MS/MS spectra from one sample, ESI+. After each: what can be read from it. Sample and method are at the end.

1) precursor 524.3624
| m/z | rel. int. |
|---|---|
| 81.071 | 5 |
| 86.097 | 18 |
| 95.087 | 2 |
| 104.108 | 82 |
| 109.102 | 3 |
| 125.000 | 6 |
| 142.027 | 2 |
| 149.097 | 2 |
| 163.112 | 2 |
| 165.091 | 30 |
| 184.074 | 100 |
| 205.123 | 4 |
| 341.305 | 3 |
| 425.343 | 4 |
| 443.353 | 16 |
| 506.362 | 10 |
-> Fragments with one fitting formula: 104.108 C5H14NO+, 86.097 C5H12N+, 81.071 C6H9+. Retention 604 s.

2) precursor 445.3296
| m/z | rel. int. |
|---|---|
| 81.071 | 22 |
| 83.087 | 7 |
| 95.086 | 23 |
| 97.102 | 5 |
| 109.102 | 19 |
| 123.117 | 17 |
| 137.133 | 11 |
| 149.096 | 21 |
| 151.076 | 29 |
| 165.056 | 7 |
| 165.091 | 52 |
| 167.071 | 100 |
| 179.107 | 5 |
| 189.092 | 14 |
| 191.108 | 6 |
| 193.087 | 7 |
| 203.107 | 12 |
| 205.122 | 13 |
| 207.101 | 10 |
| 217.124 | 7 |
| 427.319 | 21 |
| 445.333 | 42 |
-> Tentative composition C28H45O4+. This scan alone may not settle the call. Retention 608 s.
Annotated peaks: 81.071 C6H9+ | 83.087 C6H11+ | 95.086 C7H11+ | 97.102 C7H13+ | 109.102 C8H13+ | 123.117 C9H15+ | 137.133 C10H17+ | 149.096 C10H13O+ | 151.076 C9H11O2+ | 165.056 C9H9O3+ | 165.091 C10H13O2+ | 167.071 C9H11O3+ | 179.107 C11H15O2+ | 189.092 C12H13O2+ | 191.108 C12H15O2+ | 193.087 C11H13O3+ | 203.107 C13H15O2+ | 205.122 C13H17O2+ | 207.101 C12H15O3+ | 217.124 C14H17O2+ | 445.333 precursor

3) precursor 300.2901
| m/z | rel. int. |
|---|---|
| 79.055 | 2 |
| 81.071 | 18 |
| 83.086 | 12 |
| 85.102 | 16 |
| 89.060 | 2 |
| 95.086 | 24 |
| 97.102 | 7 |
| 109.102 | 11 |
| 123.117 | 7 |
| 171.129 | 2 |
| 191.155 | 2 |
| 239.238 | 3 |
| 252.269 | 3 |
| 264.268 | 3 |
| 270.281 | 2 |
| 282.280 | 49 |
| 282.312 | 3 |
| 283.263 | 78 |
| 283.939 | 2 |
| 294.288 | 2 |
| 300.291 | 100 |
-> [M+H]+ of C18H37NO2; probably Palmitoylethanolamide, CCCCCCCCCCCCCCCC(=O)NCCO or a near isomer. Retention 610 s.
Possible structures for C18H37NO2 [M+H]+ (probability): Palmitoylethanolamide, CCCCCCCCCCCCCCCC(=O)NCCO 0.76 | 2-aminoethyl hexadecanoate, CCCCCCCCCCCCCCCC(=O)OCCN 0.04 | not listed 0.20
Annotated peaks: 81.071 C6H9+ | 83.086 C6H11+ | 85.102 C6H13+ | 95.086 C7H11+ | 97.102 C7H13+ | 109.102 C8H13+ | 123.117 C9H15+ | 239.238 C16H31O+ (loss of C2H7NO) | 282.280 C18H36NO+ (loss of H2O) | 283.263 C18H35O2+ (loss of NH3) | 300.291 precursor

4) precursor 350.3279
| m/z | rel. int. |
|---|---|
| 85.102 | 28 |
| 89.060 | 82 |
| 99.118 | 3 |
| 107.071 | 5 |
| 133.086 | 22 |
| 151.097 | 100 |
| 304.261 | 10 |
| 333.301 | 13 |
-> Tentatively 2-[2-(2-tridecoxyethoxy)ethoxy]ethanol, CCCCCCCCCCCCCOCCOCCOCCO or a related isomer (C19H40O4, [M+NH4]+). Retention 610 s.
Possible structures for C19H40O4 [M+NH4]+ (probability): 2-[2-(2-tridecoxyethoxy)ethoxy]ethanol, CCCCCCCCCCCCCOCCOCCOCCO 0.57 | not listed 0.43
Annotated peaks: 85.102 C6H13+ | 107.071 C4H11O3+ | 151.097 C6H15O4+ | 333.301 C19H41O4+ (loss of NH3)

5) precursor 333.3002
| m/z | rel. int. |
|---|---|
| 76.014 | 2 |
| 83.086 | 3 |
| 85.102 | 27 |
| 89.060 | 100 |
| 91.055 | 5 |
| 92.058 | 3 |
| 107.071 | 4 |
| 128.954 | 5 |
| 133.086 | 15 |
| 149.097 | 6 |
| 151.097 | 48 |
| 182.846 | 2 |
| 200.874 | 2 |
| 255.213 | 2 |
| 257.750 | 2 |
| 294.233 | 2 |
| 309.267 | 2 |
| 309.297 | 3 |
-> Tentatively 2-[2-(2-tridecoxyethoxy)ethoxy]ethanol, CCCCCCCCCCCCCOCCOCCOCCO or a related isomer (C19H40O4, [M+H]+). Likely class: Organooxygen compounds. Retention 613 s.
Possible structures for C19H40O4 [M+H]+ (probability): 2-[2-(2-tridecoxyethoxy)ethoxy]ethanol, CCCCCCCCCCCCCOCCOCCOCCO 0.61 | 2-[2-[2-(11-methyldodecoxy)ethoxy]ethoxy]ethanol, CC(C)CCCCCCCCCCOCCOCCOCCO 0.04 | not listed 0.35
Annotated peaks: 85.102 C6H13+ | 91.055 C7H7+ | 107.071 C4H11O3+ | 151.097 C6H15O4+

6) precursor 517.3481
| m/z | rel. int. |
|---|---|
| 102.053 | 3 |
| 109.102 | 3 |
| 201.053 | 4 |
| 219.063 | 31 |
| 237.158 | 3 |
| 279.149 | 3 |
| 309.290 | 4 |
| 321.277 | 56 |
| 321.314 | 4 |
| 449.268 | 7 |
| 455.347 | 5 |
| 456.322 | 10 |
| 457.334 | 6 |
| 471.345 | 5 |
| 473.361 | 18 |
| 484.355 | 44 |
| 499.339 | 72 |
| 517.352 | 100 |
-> C29H50NaO6+; most likely C29H50O6 as [M+Na]+. No structure assigned. Retention 614 s.
Annotated peaks: 109.102 C8H13+ | 201.053 C10H10NaO3+ | 219.063 C10H12NaO4+ | 321.277 C19H38NaO2+ | 321.314 C20H42NaO+ | 456.322 C27H45NaO4+• | 457.334 C29H45O4+ (loss of H5NaO2) | 471.345 C28H48NaO4+ (loss of CH2O2) | 473.361 C28H50NaO4+ (loss of CO2) | 499.339 C29H48NaO5+ (loss of H2O) | 517.352 precursor

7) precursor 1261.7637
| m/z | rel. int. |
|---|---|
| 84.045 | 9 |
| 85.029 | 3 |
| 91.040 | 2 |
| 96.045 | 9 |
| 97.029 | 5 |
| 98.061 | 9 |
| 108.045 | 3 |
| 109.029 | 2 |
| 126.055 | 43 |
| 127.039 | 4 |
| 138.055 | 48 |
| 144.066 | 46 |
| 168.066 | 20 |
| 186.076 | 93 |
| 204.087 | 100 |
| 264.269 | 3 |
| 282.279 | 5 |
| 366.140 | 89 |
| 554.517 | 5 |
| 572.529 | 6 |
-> Tentative composition C60H113N2O25+. This ion alone may not settle the call. Retention 615 s.
Annotated peaks: 84.045 C4H6NO+ | 96.045 C5H6NO+ | 97.029 C5H5O2+ | 98.061 C5H8NO+ | 126.055 C6H8NO2+ | 127.039 C6H7O3+ | 138.055 C7H8NO2+ | 144.066 C6H10NO3+ | 168.066 C8H10NO3+ | 186.076 C8H12NO4+ | 204.087 C8H14NO5+ | 282.279 C18H36NO+ | 366.140 C14H24NO10+

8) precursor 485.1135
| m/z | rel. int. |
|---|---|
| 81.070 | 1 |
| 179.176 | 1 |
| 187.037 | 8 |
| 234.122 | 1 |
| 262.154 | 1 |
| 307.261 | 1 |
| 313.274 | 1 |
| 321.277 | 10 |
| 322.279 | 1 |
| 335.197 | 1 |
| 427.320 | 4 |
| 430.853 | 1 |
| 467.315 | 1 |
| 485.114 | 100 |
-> Composition C23H21F3N2NaO3S+; not identified further. This ion alone may not settle the call. Retention 617 s.

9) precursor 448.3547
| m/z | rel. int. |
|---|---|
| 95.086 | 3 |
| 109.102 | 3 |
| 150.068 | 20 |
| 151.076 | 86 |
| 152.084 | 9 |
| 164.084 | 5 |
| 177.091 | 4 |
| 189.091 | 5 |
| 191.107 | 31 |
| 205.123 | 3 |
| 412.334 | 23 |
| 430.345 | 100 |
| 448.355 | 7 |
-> Neutral losses: H2O to 430.345, 2 H2O to 412.334. Candidate ion formulas, none certain: C26H46N3O3+, score 0.85. The first would be C26H45N3O3 as [M+H]+. Under C26H46N3O3+: fragment formulas: 430.345 C26H44N3O2+, 412.334 C26H42N3O+, 191.107 C12H15O2+, 189.091 C12H13O2+, 177.091 C11H13O2+, 151.076 C9H11O2+. Retention 618 s.

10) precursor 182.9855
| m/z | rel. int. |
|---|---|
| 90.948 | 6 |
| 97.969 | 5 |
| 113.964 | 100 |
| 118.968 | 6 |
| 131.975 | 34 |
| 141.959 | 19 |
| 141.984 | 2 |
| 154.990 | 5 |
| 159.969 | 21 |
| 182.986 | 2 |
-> Reads as inorganic or metal-containing ion. Retention 622 s.

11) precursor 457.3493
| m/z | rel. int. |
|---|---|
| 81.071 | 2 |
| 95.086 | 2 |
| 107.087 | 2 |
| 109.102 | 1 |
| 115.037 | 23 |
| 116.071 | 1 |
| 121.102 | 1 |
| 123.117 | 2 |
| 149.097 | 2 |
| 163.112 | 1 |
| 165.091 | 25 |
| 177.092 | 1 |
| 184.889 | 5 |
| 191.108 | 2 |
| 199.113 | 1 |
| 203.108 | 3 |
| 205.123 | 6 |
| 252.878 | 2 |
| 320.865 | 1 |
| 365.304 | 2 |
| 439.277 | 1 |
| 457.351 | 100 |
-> Fragments with one fitting formula: 149.097 C10H13O+, 123.117 C9H15+, 116.071 C5H10NO2+, 109.102 C8H13+, 107.087 C8H11+, 95.086 C7H11+, 81.071 C6H9+. Retention 622 s.

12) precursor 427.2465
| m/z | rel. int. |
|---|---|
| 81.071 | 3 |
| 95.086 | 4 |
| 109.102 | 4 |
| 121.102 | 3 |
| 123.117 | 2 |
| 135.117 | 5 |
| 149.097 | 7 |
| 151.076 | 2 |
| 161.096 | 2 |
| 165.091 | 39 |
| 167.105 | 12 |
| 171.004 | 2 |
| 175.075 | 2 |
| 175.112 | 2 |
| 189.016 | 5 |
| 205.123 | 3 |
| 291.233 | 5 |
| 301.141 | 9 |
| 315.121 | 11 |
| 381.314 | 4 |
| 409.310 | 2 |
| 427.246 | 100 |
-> C24H36NaO5+; most likely C24H36O5 as [M+Na]+. No structure assigned. This scan alone may not settle the call. Retention 623 s.
Possible structures for C24H36O5 [M+Na]+ (probability): CCCCC(CC)COC(=O)c1ccccc1C(=O)OCC(CC)CCC(C)=O (in silico) 0.07 | 2-O-octanoyl 1-O-octyl benzene-1,2-dicarboxylate, CCCCCCCCOC(=O)c1ccccc1C(=O)OC(=O)CCCCCCC 0.04 | not listed 0.89
Annotated peaks: 81.071 C6H9+ | 95.086 C7H11+ | 109.102 C8H13+ | 121.102 C9H13+ | 123.117 C9H15+ | 135.117 C10H15+ | 149.097 C10H13O+ | 151.076 C9H11O2+ | 161.096 C11H13O+ | 165.091 C10H13O2+ | 167.105 C8H16NaO2+ | 175.075 C11H11O2+ | 175.112 C12H15O+ | 189.016 C8H6NaO4+ | 205.123 C13H17O2+ | 291.233 C19H31O2+ | 301.141 C16H22NaO4+ | 315.121 C16H20NaO5+ | 427.246 precursor

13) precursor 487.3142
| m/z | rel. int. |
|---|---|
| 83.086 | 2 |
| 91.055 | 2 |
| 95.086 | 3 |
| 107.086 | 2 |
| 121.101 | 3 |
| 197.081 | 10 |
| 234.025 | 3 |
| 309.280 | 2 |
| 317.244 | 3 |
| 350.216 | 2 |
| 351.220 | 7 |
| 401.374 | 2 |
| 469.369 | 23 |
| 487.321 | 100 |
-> Fragments with one fitting formula: 107.086 C8H11+, 95.086 C7H11+, 91.055 C7H7+, 83.086 C6H11+. Retention 625 s.

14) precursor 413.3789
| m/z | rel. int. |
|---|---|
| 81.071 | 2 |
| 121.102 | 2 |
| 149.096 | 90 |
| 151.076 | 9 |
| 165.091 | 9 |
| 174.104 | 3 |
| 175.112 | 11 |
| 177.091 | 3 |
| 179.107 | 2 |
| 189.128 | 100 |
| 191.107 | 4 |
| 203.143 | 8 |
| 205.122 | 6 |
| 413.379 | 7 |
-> Tentatively alpha-Tocopherol, Cc1c(C)c2c(c(C)c1O)CCC(C)(CCCC(C)CCCC(C)CCCC(C)C)O2 or a related isomer (C29H50O2, [M+H-H2O]+). Likely class: Prenol lipids. Retention 626 s.
Possible structures (probability): alpha-Tocopherol, Cc1c(C)c2c(c(C)c1O)CCC(C)(CCCC(C)CCCC(C)CCCC(C)C)O2 as [M+H-H2O]+ 0.61 | 2,5,7,8-tetramethyl-2-(4,8,12-trimethyltridecyl)chromene, Cc1cc(C)c2c(c1C)OC(C)(CCCC(C)CCCC(C)CCCC(C)C)C=C2 as [M+H]+ (in silico) 0.04 | 2-hexadecyl-2,5,7,8-tetramethyl-3,4-dihydrochromen-6-ol, CCCCCCCCCCCCCCCCC1(C)CCc2c(C)c(O)c(C)c(C)c2O1 as [M+H-H2O]+ 0.03 | Cc1cc(C)c2c(c1C)OC(C)(CCCC(C)CCCC(C)CCCC(C)C)C(O)C2 as [M+H-H2O]+ 0.03 | Cc1c(C)c2c(c(C)c1O)CC(C)(CCCC(C)CCCC(C)CCCC(C)C)OC2 as [M+H-H2O]+ 0.03 | not listed 0.26
Annotated peaks: 149.096 C10H13O+ | 175.112 C12H15O+ | 189.128 C13H17O+ | 203.143 C14H19O+ | 413.379 precursor

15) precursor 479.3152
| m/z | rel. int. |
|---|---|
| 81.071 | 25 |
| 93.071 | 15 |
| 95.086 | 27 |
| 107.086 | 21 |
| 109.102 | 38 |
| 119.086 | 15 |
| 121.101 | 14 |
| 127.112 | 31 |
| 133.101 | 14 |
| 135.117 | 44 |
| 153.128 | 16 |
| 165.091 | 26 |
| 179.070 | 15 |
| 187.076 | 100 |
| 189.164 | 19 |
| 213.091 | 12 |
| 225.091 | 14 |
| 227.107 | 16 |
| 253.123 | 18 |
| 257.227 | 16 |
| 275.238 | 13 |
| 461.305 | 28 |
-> Tentative composition C29H44NaO4+. This ion alone may not settle the call. Retention 627 s.
Annotated peaks: 81.071 C6H9+ | 93.071 C7H9+ | 95.086 C7H11+ | 107.086 C8H11+ | 109.102 C8H13+ | 119.086 C9H11+ | 121.101 C9H13+ | 127.112 C8H15O+ | 133.101 C10H13+ | 135.117 C10H15+ | 153.128 C10H17O+ | 165.091 C10H13O2+ | 179.070 C10H11O3+ | 187.076 C12H11O2+ | 189.164 C14H21+ | 213.091 C14H13O2+ | 225.091 C15H13O2+ | 227.107 C15H15O2+ | 253.123 C17H17O2+ | 257.227 C19H29+ | 275.238 C19H31O+ | 461.305 C29H42NaO3+ (loss of H2O)

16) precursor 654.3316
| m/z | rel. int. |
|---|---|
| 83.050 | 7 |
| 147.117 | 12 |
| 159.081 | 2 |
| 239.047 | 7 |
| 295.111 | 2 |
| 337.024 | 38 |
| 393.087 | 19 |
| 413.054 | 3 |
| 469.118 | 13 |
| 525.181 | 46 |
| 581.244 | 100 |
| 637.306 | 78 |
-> [M+NH4]+ of C33H50O8P2; best candidate, uncertain: CC(C)(C)c1ccc(OP2(=O)OCC3(CO2)COP(=O)(Oc2ccc(C(C)(C)C)cc2C(C)(C)C)OC3)c(C(C)(C)C)c1. Retention 628 s.
Possible structures for C33H50O8P2 [M+NH4]+ (probability): CC(C)(C)c1ccc(OP2(=O)OCC3(CO2)COP(=O)(Oc2ccc(C(C)(C)C)cc2C(C)(C)C)OC3)c(C(C)(C)C)c1 0.66 | not listed 0.34
Annotated peaks: 83.050 C5H7O+ | 147.117 C11H15+ | 239.047 C11H12O4P+ | 337.024 C11H15O8P2+ | 393.087 C15H23O8P2+ | 469.118 C21H27O8P2+ | 525.181 C25H35O8P2+ | 581.244 C29H43O8P2+ (loss of C4H11N) | 637.306 C33H51O8P2+ (loss of NH3)

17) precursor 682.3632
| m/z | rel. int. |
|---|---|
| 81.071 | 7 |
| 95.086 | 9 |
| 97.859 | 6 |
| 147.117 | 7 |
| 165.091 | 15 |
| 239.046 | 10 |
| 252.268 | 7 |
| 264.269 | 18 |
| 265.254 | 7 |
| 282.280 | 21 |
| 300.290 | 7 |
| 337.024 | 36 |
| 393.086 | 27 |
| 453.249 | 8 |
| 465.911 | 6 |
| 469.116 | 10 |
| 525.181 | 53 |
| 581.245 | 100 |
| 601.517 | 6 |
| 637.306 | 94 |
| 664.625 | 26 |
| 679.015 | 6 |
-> Tentative composition C39H48N5O6+. This scan alone may not settle the call. Retention 628 s.
Annotated peaks: 81.071 C6H9+ | 95.086 C7H11+ | 147.117 C11H15+ | 165.091 C10H13O2+ | 239.046 C13H7N2O3+ | 264.269 C18H34N+ | 265.254 C18H33O+ | 282.280 C18H36NO+ | 469.116 C25H17N4O6+ | 637.306 C37H41N4O6+ (loss of C2H7N)

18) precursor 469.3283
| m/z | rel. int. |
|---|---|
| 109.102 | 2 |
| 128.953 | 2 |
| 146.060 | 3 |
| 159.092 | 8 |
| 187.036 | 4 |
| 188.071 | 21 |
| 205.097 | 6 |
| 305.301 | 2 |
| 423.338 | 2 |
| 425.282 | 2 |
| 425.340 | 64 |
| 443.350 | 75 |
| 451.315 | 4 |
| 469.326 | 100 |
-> Neutral losses: CO2 to 425.340. Fragments with one fitting formula: 159.092 C10H11N2+. Retention 631 s.

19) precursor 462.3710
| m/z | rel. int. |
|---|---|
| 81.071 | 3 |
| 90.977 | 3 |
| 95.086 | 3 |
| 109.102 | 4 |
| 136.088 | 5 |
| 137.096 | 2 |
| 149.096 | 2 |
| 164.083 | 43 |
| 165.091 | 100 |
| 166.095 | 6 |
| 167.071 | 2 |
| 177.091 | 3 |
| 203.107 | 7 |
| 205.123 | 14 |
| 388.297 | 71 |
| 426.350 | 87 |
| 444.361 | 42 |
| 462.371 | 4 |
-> Neutral losses: H2O to 444.361, 2 H2O to 426.350. Candidate ion formulas, none certain: C25H53NO4P+, score 0.84; C27H48N3O3+, score 0.12. The first would be C25H52NO4P as [M+H]+. Under C25H53NO4P+: peaks explained: 444.361 C25H51NO3P+, 388.297 C21H43NO3P+. Retention 632 s.

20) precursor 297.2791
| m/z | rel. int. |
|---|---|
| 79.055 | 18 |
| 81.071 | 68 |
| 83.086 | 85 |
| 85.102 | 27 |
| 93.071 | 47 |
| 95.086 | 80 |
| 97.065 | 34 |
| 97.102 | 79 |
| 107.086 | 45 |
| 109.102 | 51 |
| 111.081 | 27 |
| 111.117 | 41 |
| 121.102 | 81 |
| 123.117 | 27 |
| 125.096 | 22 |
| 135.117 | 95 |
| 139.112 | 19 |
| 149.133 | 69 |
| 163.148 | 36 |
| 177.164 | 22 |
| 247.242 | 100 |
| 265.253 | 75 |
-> C19H37O2+; most likely C19H36O2 as [M+H]+. No structure assigned. Likely class: Fatty Acyls. Retention 632 s.
Annotated peaks: 79.055 C6H7+ | 81.071 C6H9+ | 83.086 C6H11+ | 85.102 C6H13+ | 93.071 C7H9+ | 95.086 C7H11+ | 97.065 C6H9O+ | 97.102 C7H13+ | 107.086 C8H11+ | 109.102 C8H13+ | 111.081 C7H11O+ | 111.117 C8H15+ | 121.102 C9H13+ | 123.117 C9H15+ | 125.096 C8H13O+ | 135.117 C10H15+ | 139.112 C9H15O+ | 149.133 C11H17+ | 163.148 C12H19+ | 247.242 C18H31+ (loss of CH6O2) | 265.253 C18H33O+ (loss of CH4O)

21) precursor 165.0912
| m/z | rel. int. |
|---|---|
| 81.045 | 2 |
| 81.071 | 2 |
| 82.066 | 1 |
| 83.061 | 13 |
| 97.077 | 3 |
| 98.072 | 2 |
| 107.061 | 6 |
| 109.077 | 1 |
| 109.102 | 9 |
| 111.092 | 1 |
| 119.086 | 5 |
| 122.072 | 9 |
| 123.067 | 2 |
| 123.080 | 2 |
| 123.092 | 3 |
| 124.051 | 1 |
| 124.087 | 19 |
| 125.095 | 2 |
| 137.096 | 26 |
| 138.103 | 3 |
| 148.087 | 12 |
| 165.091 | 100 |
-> Composition C10H13O2+; not identified further. This scan alone may not settle the call. Retention 633 s.

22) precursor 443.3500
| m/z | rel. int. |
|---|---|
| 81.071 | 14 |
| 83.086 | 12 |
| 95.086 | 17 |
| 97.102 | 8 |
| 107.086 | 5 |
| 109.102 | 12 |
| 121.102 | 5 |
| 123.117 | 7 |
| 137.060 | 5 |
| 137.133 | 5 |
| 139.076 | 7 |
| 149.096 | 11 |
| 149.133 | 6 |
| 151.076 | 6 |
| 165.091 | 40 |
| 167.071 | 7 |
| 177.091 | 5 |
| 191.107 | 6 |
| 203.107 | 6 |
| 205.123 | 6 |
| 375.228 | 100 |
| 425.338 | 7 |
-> Tentative composition C29H47O3+. This scan alone may not settle the call. Retention 634 s.
Annotated peaks: 81.071 C6H9+ | 83.086 C6H11+ | 95.086 C7H11+ | 97.102 C7H13+ | 107.086 C8H11+ | 109.102 C8H13+ | 121.102 C9H13+ | 123.117 C9H15+ | 137.060 C8H9O2+ | 137.133 C10H17+ | 139.076 C8H11O2+ | 149.096 C10H13O+ | 149.133 C11H17+ | 151.076 C9H11O2+ | 165.091 C10H13O2+ | 167.071 C9H11O3+ | 177.091 C11H13O2+ | 191.107 C12H15O2+ | 203.107 C13H15O2+ | 205.123 C13H17O2+

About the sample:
Organism: Mus musculus
Acquired on: Q Exactive
Study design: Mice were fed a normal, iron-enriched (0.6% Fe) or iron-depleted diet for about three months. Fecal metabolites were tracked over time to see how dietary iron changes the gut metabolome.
Run details: health: healthy; method: C18 reverse phase, positive ESI, Q Exactive; extract: methanol-water (4:1); treatment: iron-deficient diet; time: day 96; material: feces
Data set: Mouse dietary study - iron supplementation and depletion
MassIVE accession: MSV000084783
